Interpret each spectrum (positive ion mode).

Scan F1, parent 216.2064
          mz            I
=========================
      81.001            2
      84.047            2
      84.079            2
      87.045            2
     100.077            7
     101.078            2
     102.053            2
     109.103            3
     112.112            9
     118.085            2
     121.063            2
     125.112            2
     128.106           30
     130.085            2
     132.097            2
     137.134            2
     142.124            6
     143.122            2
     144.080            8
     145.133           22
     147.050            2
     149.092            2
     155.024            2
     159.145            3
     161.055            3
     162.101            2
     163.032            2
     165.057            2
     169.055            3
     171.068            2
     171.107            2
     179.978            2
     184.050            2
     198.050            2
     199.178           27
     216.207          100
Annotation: Best ion formula, uncertain: C11H26N3O+. RT = 0.5 min

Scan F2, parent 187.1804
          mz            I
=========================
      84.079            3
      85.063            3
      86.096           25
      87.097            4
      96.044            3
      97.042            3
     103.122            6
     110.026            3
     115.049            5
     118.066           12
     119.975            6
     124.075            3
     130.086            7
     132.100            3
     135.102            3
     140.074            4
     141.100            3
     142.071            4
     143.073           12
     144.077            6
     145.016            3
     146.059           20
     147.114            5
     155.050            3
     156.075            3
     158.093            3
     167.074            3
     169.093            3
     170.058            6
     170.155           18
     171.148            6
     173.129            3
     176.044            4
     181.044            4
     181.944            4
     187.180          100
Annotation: C10H23N2O+; most likely C10H22N2O as [M+H]+. No structure assigned. RT = 0.5 min

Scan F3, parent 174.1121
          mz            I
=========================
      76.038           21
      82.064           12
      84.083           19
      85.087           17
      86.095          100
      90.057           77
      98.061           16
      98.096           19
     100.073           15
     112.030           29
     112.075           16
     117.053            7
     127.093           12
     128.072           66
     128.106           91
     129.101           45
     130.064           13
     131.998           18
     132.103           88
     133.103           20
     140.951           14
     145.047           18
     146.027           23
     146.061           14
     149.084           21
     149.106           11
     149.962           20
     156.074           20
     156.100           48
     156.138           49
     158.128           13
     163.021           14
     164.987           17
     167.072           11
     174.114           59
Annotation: C8H16NO3+; most likely C8H15NO3 as [M+H]+. No structure assigned. RT = 0.6 min

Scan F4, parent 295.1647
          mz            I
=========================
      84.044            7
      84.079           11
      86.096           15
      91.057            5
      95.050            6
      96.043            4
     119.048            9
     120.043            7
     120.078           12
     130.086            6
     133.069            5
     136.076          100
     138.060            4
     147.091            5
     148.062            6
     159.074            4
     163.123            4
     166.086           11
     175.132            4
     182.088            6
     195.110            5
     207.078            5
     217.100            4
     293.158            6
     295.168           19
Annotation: [M+H]+ of C15H22N2O4; probably H-Tyr-Leu-OH, CC(C)CC(NC(=O)C(N)Cc1ccc(O)cc1)C(=O)O or a near isomer. Class: Carboxylic acids and derivatives. Estimated probability 0.74. RT = 0.7 min.
Chance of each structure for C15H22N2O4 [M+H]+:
  H-Tyr-Leu-OH, CC(C)CC(NC(=O)C(N)Cc1ccc(O)cc1)C(=O)O 0.23
  H-Tyr-Ile-OH, CCC(C)C(NC(=O)C(N)Cc1ccc(O)cc1)C(=O)O 0.05
  H-Leu-Tyr-OH, CC(C)CC(N)C(=O)NC(Cc1ccc(O)cc1)C(=O)O 0.03
  none of these 0.69

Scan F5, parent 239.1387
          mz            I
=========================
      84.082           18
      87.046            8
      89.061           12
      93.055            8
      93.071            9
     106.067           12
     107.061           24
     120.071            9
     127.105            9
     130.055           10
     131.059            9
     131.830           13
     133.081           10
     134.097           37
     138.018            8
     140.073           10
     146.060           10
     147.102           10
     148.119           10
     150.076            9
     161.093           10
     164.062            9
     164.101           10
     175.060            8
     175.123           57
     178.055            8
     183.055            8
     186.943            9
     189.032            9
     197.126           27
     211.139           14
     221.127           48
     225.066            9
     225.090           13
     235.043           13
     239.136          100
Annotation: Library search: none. Formula: undetermined. Losses from the precursor: CH2O2 + H2O to 175.123, C6H6 to 161.093. Fragments with one fitting formula: 93.055 C3H9O3+. RT = 0.7 min

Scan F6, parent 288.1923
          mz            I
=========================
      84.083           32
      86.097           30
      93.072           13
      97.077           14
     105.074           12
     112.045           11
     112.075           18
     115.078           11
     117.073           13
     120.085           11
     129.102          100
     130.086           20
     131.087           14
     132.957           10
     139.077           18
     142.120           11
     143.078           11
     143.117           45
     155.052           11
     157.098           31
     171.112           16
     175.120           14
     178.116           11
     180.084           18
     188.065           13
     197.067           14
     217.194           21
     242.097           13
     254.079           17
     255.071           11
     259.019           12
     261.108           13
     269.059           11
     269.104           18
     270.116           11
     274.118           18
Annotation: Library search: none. Formula: undetermined. Fragments with one fitting formula: 143.117 C7H15N2O+, 86.097 C5H12N+. Commonly read as 86.097 (leucine or isoleucine immonium), though other structures fit. RT = 0.7 min

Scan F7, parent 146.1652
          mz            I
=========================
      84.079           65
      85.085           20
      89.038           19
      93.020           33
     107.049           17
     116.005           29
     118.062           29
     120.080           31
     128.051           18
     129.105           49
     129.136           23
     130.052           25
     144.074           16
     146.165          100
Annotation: Best ion formula, uncertain: C7H20N3+. This spectrum alone may not be enough to confirm it. RT = 0.7 min

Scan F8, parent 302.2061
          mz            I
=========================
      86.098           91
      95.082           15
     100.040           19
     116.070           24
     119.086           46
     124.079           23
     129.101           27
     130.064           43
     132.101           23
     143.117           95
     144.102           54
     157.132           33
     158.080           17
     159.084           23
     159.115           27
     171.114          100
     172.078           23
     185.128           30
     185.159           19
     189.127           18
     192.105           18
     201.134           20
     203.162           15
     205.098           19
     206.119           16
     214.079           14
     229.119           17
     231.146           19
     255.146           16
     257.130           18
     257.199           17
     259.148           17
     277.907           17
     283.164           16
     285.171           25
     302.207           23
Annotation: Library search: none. Formula: undetermined. Fragments with one fitting formula: 144.102 C7H14NO2+. RT = 0.8 min

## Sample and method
Sample origin: Homo sapiens
Mass spectrometer: maXis
Study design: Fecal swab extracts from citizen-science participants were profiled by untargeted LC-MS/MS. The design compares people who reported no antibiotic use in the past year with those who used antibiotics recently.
This injection: material: feces (swab extract); method: RP C18 LC-MS/MS positive, maXis qTOF; extract: 90% ethanol
Project: AMG 500 antibiotics 09222016
Tags: Fecal, American Gut, antibiotic
Repository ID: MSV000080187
